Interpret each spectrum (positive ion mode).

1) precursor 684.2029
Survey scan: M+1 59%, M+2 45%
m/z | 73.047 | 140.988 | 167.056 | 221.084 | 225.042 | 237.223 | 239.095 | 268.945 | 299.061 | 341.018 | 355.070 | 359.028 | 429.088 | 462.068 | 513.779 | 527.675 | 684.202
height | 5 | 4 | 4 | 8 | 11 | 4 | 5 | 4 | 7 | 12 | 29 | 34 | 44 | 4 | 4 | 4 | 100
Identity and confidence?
Reads as siloxane background ion. It comes off at 66 s. CE 21.

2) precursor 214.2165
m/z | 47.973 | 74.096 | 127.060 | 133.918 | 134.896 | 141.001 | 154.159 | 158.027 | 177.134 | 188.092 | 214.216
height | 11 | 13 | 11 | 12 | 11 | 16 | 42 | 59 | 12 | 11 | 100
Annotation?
Best ion formula, uncertain: C13H28NO+. The spectrum may be mixed. It comes off at 66 s. CE 21.

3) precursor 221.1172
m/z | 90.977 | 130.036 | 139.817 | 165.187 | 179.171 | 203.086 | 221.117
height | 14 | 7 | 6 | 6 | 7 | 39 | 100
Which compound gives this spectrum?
Best ion formula, uncertain: C13H17O3+. Possibly formed in the source. The spectrum may be mixed. It comes off at 67 s. CE 21.

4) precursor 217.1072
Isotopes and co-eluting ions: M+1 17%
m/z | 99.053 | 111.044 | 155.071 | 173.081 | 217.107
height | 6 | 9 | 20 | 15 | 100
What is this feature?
Best ion formula, uncertain: C10H17O5+. A better scan would help confirm this. It comes off at 67 s. CE 21.
Peaks: 111.044: C6H7O2+ | 155.071: C8H11O3+ | 173.081: C8H13O4+ | 217.107: precursor

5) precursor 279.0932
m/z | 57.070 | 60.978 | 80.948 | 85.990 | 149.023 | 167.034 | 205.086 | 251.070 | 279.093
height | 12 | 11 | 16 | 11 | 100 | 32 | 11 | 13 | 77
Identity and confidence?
Best ion formula, uncertain: C18H16OP+. This spectrum alone may not be enough to confirm it. Some main peaks are unassigned, so the spectrum may be mixed. The spectrum may be mixed. It comes off at 68 s. CE 21.

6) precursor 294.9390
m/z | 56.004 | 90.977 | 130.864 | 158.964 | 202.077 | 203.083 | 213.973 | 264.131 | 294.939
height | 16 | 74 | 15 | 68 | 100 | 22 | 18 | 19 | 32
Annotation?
Reads as salt cluster ion (C4O4F6Na3+). It comes off at 70 s. CE 21.

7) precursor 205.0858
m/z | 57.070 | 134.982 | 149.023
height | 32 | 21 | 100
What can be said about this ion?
Composition C12H13O3+; not identified further. It comes off at 68 s. CE 21.
Peaks: 57.070: C4H9+ | 149.023: C8H5O3+
Ranked candidates for C12H14O4 [M+H-H2O]+: Monobutyl phthalate, CCCCOC(=O)c1ccccc1C(=O)O: 0.30 | other: 0.70

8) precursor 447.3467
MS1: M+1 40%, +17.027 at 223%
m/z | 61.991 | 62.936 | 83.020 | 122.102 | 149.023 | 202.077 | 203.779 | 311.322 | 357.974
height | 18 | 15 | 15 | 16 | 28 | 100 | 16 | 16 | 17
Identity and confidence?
Best ion formula, uncertain: C28H47O4+. It comes off at 70 s. CE 21.

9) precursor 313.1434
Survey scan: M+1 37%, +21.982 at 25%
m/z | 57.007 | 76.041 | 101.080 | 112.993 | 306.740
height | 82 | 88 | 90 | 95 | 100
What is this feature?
Best ion formula, uncertain: C19H21O4+. A better scan would help confirm this. Some main peaks are unassigned, so the spectrum may be mixed. It comes off at 68 s. CE 21.

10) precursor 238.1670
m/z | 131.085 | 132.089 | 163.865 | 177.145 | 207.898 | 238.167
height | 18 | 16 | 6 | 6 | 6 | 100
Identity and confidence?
Composition C18H21+; not identified further. The selected precursor is its M+1 isotope peak. It comes off at 68 s. CE 21.

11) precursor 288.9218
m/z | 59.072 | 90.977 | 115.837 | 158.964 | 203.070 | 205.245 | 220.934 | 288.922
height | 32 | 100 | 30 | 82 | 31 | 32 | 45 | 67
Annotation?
Reads as inorganic or metal-containing ion. A better scan would help confirm this. It comes off at 66 s. CE 21.

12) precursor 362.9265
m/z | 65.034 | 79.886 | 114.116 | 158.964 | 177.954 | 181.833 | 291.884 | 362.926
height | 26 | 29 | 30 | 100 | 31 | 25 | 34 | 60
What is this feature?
Reads as inorganic or metal-containing ion. It comes off at 68 s. CE 21.

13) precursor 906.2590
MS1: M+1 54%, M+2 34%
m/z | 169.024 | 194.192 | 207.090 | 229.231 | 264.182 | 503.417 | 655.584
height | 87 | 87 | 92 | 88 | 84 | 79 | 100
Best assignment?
Reads as siloxane background ion. A better scan would help confirm this. It comes off at 70 s. CE 21.

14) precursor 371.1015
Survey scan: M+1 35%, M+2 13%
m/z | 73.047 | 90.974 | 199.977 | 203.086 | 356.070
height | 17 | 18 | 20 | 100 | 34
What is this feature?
Reads as siloxane background ion. A better scan would help confirm this. It comes off at 69 s. CE 21.

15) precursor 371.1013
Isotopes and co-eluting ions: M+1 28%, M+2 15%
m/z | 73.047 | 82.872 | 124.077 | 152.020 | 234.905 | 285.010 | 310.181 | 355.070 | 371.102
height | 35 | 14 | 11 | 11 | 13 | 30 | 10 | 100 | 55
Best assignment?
Reads as siloxane background ion. It comes off at 66 s. CE 21.

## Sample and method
Organism or sample type: Homo sapiens; human cytomegalovirus
Mass spectrometer: Thermo Orbitrap Exploris 240
Method: positive mode, reversed phase C18
Treatment: HCMV infection with vehicle (water)
Time: 72 hours post infection
Strain: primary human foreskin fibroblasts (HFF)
Material: cultured primary fibroblast cells
Sample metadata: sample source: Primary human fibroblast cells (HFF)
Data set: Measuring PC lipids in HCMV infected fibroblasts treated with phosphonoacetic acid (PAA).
